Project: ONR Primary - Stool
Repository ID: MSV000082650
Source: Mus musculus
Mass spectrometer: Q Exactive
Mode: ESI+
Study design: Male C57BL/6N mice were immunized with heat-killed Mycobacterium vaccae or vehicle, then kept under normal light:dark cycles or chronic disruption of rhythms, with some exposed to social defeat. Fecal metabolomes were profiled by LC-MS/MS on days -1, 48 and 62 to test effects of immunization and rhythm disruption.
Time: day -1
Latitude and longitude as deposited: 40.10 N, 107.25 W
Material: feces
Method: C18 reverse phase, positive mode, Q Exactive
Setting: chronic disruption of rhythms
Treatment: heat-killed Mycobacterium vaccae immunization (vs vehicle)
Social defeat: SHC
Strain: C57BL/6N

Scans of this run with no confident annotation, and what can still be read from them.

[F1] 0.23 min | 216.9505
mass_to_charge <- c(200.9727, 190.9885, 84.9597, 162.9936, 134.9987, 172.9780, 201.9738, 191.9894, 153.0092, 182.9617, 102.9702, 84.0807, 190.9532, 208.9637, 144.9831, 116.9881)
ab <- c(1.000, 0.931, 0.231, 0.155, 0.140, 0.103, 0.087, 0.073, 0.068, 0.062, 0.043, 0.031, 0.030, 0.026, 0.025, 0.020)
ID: Reads as inorganic or metal-containing ion. This scan alone may not settle the call.

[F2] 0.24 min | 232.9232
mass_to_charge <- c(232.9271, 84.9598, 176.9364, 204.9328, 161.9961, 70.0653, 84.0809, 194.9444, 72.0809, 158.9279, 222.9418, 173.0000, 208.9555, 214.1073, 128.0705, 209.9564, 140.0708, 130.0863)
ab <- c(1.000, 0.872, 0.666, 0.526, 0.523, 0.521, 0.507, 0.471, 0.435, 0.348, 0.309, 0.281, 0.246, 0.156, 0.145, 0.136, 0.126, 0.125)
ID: Reads as inorganic or metal-containing ion. This scan alone may not settle the call.

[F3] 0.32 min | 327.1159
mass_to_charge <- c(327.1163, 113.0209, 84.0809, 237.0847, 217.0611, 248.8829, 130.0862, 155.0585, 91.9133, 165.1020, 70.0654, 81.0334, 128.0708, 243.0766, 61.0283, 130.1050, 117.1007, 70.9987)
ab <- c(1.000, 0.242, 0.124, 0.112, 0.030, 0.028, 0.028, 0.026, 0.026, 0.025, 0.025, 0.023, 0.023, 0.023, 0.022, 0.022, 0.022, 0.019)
label <- c("precursor", "C3H6NaO3+", "C5H10N+", "C9H14N2NaO4+", "C11H9N2O3+", NA, "C6H12NO2+", NA, NA, "C9H13N2O+", "C4H8N+", "C5H5O+", "C6H10NO2+", NA, "C2H5O2+", NA, NA, NA)
ID: Tentatively Deoxyfructosazine, OCC(O)C(O)Cc1cnc(C(O)C(O)C(O)CO)cn1 or a related isomer (C12H20N2O7, [M+Na]+). Likely class: Diazines. This scan alone may not settle the call.
Ranked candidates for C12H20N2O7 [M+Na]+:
  Deoxyfructosazine, OCC(O)C(O)Cc1cnc(C(O)C(O)C(O)CO)cn1 (0.36)
  OCC(O)C(O)Cc1cncc(C(O)C(O)C(O)CO)n1 (0.19)
  something else (0.45)

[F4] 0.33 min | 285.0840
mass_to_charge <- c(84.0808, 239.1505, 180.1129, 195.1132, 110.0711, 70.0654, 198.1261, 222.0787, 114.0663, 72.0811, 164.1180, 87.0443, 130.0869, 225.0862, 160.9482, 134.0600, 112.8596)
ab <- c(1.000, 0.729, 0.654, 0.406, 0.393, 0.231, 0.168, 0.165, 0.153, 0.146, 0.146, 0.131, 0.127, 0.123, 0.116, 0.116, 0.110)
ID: Ion formula probably C10H18KN2O5+. This ion alone may not settle the call.

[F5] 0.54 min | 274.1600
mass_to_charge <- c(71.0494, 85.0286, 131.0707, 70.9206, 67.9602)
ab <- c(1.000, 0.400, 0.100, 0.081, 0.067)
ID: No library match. Formula: undetermined. Low-mass fragments fit 85.0286 C4H5O2+, 71.0494 C4H7O+.

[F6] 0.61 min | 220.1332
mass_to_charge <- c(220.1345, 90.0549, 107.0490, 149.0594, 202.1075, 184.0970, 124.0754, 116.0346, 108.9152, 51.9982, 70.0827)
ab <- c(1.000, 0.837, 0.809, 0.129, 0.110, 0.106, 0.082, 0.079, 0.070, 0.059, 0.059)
label <- c("precursor", "C3H8NO2+", "C7H7O+", "C9H9O2+", NA, NA, "C7H10NO+", NA, NA, NA, NA)
ID: Ion formula probably C13H18NO2+. This scan alone may not settle the call.

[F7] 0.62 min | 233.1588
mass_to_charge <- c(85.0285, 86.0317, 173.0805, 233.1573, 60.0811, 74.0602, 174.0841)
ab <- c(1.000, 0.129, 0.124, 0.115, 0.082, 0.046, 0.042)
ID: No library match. Formula: undetermined. Low-mass fragments fit 60.0811 C3H10N+.

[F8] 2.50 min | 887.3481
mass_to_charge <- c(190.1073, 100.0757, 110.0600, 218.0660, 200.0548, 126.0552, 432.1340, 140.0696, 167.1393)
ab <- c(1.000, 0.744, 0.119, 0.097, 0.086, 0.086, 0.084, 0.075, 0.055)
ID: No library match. Formula: undetermined. Low-mass fragments fit 126.0552 C6H8NO2+, 110.0600 C6H8NO+, 100.0757 C5H10NO+.

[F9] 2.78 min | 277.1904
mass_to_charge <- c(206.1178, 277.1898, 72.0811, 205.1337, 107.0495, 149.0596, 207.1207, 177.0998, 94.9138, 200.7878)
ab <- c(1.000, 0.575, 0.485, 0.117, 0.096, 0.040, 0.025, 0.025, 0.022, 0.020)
label <- c("C12H16NO2+", "precursor", "C4H10N+", "C12H17N2O+", "C7H7O+", NA, NA, NA, NA, NA)
ID: Ion formula probably C16H25N2O2+.
Ranked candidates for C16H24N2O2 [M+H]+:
  O=C(CCc1ccc(O)cc1)NCCCN1CCCC1 (in silico) (0.14)
  something else (0.86)

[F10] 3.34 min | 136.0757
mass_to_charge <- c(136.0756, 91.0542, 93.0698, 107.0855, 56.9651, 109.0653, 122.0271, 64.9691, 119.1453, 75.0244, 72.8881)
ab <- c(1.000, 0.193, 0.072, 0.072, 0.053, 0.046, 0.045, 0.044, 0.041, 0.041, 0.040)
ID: Composition C8H10NO+; not identified further.

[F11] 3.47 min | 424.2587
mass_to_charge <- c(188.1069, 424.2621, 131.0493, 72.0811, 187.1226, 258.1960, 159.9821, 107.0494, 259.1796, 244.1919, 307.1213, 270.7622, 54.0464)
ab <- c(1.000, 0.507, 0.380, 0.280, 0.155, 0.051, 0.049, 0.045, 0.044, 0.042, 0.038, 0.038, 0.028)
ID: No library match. Tentative formulas, best first: C25H34N3O3+ (score 0.90, explains 85%). Top candidate: [M+H]+ of C25H33N3O3. Assuming C25H34N3O3+: main product ions: 259.1796 C16H23N2O+, 258.1960 C16H24N3+, 188.1069 C12H14NO+, 187.1226 C12H15N2+, 131.0493 C9H7O+, 107.0494 C7H7O+, 72.0811 C4H10N+.

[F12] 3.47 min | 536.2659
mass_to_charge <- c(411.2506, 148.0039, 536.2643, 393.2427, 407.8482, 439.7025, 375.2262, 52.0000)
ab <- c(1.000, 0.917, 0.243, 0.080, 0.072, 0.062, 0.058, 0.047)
label <- c("C24H36NaO4+", NA, "precursor", "C21H38NaO3S+", NA, NA, NA, NA)
ID: [M+Na]+ of C26H43NO7S; probably CC(CCC(=O)NCCS(=O)(=O)O)C1CCC2C3C(O)CC4CC(=O)CCC4(C)C3CC(O)C12C or a near isomer. Likely class: Steroids and steroid derivatives.
Ranked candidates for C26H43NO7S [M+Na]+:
  CC(CCC(=O)NCCS(=O)(=O)O)C1CCC2C3C(O)CC4CC(=O)CCC4(C)C3CC(O)C12C (0.29)
  something else (0.71)

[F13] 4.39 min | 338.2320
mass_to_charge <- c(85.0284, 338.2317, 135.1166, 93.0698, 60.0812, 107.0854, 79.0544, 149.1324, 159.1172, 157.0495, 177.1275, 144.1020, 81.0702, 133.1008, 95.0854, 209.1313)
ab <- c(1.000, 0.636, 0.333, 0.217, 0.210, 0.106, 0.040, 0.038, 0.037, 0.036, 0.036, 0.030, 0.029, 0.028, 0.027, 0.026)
label <- c("C4H5O2+", "precursor", "C10H15+", "C7H9+", "C3H10N+", "C8H11+", "C6H7+", NA, NA, NA, NA, NA, NA, NA, NA, NA)
ID: Ion C19H32NO4+, likely [M+H]+ of C19H31NO4; structure open.

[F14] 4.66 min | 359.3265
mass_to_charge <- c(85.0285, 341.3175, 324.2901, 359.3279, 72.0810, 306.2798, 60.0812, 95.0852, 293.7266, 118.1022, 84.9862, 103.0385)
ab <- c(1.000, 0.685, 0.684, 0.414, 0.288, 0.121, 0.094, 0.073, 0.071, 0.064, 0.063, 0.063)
label <- c("C4H5O2+", "C20H41N2O2+", "C20H38NO2+", "precursor", "C4H10N+", "C20H36NO+", "C3H10N+", "C7H11+", NA, NA, NA, "C4H7O3+")
ID: Ion C20H43N2O3+, likely [M+H]+ of C20H42N2O3; structure open. This scan alone may not settle the call.
Ranked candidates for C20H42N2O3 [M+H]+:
  NCCCCNC(=O)CCCCCCCCC(O)CCCCCCO (in silico) (0.08)
  NCCCCNC(=O)CCCCCCCC(O)CCCCCCCO (in silico) (0.07)
  something else (0.85)

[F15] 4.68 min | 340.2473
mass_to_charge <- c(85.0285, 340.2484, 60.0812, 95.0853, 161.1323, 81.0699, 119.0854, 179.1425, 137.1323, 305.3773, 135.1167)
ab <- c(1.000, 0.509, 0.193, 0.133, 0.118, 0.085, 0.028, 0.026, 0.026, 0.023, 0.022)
label <- c("C4H5O2+", "precursor", "C3H10N+", "C7H11+", "C12H17+", "C6H9+", NA, NA, NA, NA, NA)
ID: Likely the lipid CAR 12:2 (C19H33NO4, [M+H]+).
